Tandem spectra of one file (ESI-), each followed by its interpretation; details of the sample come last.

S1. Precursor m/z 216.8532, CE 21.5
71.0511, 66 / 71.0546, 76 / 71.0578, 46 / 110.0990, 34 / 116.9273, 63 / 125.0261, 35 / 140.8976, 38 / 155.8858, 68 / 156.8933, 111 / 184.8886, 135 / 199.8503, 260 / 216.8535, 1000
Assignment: Reads as inorganic or metal-containing ion. Confidence 0.80. Retention 448 s.

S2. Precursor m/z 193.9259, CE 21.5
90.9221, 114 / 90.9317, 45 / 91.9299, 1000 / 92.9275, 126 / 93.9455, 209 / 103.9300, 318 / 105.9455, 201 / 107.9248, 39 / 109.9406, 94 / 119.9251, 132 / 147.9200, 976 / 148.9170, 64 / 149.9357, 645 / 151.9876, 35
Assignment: Reads as inorganic or metal-containing ion. Confidence 0.80. Retention 448 s.

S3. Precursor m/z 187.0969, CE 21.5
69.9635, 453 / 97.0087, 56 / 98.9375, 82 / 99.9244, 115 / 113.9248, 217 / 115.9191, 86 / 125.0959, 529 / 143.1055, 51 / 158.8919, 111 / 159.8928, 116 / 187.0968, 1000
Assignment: Reads as inorganic or metal-containing ion. This scan alone may not settle the call. Confidence 0.78. Retention 448 s.

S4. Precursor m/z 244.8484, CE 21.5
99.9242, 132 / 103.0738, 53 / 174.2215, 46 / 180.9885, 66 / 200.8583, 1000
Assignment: Reads as inorganic or metal-containing ion. This scan alone may not settle the call. Confidence 0.78. Retention 448 s.

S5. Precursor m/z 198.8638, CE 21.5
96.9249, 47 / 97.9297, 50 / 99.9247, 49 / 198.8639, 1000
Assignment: Reads as inorganic or metal-containing ion. This scan alone may not settle the call. Confidence 0.78. Retention 449 s.

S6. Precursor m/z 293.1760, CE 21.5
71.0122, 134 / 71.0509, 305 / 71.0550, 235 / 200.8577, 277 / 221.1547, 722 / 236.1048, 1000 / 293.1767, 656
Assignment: Ion C17H25O4-, likely [M-H]- of C17H26O4; structure open. Confidence 0.72. Retention 449 s.

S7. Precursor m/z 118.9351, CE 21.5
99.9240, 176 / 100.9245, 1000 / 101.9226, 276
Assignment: Reads as inorganic or metal-containing ion. This scan alone may not settle the call. Confidence 0.78. The spectrum may be mixed. Retention 449 s.

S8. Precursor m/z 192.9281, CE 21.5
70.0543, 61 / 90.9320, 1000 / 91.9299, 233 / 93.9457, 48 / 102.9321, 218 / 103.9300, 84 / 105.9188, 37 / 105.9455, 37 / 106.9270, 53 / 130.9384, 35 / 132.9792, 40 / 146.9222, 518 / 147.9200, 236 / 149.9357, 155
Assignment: Reads as inorganic or metal-containing ion. Confidence 0.80. Retention 450 s.

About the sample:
Organism: Solanum lycopersicum
Mass spectrometer: Thermo Q Exactive Plus Orbitrap
Study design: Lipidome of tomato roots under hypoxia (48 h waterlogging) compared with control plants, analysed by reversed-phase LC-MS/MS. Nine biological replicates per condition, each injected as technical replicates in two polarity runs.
Material: roots
Strain: Moneymaker
Extract: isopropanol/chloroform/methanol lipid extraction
Method: C30 reversed phase, negative mode
Treatment: control (no waterlogging)
Project: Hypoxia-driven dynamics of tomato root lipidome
